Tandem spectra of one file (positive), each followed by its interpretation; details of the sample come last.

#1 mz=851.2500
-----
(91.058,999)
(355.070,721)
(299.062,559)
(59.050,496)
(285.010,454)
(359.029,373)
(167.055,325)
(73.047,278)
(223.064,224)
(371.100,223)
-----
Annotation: Reads as siloxane background ion. (p = 0.95). Retention time: 400 s.

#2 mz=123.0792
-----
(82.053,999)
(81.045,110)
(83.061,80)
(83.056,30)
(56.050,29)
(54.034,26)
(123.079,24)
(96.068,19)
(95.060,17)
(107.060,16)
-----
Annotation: Small ions: 83.061 C4H7N2+, 81.045 C4H5N2+. Retention time: 402 s.

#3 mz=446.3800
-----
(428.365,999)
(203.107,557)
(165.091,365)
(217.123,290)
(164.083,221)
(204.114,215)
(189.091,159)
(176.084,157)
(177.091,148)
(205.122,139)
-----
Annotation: Unknown. Retention time: 404 s.

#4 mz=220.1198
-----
(179.093,999) C8H11N4O+ loss of C2H3N
(137.082,732) C6H9N4+ loss of C4H5NO
(178.109,642) C8H12N5+ loss of C2H2O
(112.087,320) C5H10N3+
(110.071,240) C5H8N3+
(136.087,215) C7H10N3+ loss of C3H4N2O
(220.120,212) precursor
(161.082,190) C8H9N4+ loss of C2H5NO
(109.076,153) C6H9N2+
(95.061,136) C5H7N2+
-----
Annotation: Tentative composition C10H14N5O+. (p = 0.69). Retention time: 404 s.

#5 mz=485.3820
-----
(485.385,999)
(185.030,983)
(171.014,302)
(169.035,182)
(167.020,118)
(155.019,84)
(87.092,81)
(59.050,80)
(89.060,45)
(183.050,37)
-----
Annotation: Small ions: 87.092 C4H11N2+, 59.050 C3H7O+. Retention time: 407 s.

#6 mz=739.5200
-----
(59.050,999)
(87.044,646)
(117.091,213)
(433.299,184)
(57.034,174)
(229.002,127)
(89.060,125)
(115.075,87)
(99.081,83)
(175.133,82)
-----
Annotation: Small ions: 89.060 C4H9O2+, 87.044 C4H7O2+, 59.050 C3H7O+, 57.034 C3H5O+. Retention time: 411 s.

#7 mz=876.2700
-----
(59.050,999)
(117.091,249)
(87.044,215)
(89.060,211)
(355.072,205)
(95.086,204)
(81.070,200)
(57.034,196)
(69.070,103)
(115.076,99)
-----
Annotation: Reads as siloxane background ion. A better scan would help confirm this. (p = 0.87). Retention time: 414 s.

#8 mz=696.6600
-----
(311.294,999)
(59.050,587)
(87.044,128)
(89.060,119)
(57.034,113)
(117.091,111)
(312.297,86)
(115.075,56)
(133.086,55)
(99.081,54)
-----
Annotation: Formula candidates: C42H86N3O4+ (score 0.08, explains 92%). Small ions: 133.086 C6H13O3+, 89.060 C4H9O2+, 87.044 C4H7O2+, 59.050 C3H7O+, 57.034 C3H5O+. Retention time: 414 s.

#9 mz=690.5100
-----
(59.050,999) C3H7O+
(57.034,240) C3H5O+
(117.091,175) C6H13O2+
(87.044,175) C4H7O2+
(115.075,158) C6H11O2+
(89.060,116)
(133.086,95)
(175.133,89) C9H19O3+
(233.176,79) C12H25O4+
(75.044,35)
-----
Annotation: Tentative composition C37H73NO8P+. A better scan would help confirm this. (p = 0.61). Retention time: 421 s.

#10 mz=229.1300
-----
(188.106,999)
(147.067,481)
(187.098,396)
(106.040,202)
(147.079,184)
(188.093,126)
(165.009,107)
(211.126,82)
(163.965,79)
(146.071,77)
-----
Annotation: No confident match or formula. Retention time: 421 s.

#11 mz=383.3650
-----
(322.310,999) C21H40NO+ loss of C2H7NO
(87.044,228) C4H7O2+
(320.295,135) C21H38NO+ loss of C2H9NO
(365.354,133) C23H45N2O+ loss of H2O
(323.313,124)
(383.370,115)
(321.298,84)
(59.050,39)
(319.283,27)
(364.341,16)
-----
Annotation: Ion C23H47N2O2+, likely [M+H]+ of C23H46N2O2; structure open. (p = 0.77). Retention time: 424 s.
Possible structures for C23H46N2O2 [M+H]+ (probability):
- CCCCCCCCC=CCCCCCCCC(=O)NCCC[N+](C)(C)[O-] 0.20
- other 0.80

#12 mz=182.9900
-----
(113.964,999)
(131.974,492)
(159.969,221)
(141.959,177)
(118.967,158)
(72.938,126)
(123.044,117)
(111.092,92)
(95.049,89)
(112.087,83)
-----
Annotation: Unassigned. Retention time: 426 s.

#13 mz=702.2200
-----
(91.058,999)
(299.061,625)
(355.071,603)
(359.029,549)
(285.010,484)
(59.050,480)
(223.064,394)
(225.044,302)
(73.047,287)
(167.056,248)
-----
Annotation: Reads as siloxane background ion. (p = 0.95). Retention time: 427 s.

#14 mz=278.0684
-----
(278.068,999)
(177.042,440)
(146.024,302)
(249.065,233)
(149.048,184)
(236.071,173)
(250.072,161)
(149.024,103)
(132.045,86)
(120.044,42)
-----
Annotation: Formula candidates: C13H13ClN3O2+ (score 0.14, explains 87%). Retention time: 428 s.

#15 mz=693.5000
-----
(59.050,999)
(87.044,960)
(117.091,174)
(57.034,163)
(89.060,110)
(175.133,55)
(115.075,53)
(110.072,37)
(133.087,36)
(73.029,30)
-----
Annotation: Small ions: 89.060 C4H9O2+, 87.044 C4H7O2+, 59.050 C3H7O+, 57.034 C3H5O+. Retention time: 428 s.

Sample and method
Sample origin: Homo sapiens
MS platform: Q Exactive
Run type: standard
Method: C18 positive ESI, Q Exactive
Material: standard mix of compounds
Project: Amerindians UrbanizationGradient
MassIVE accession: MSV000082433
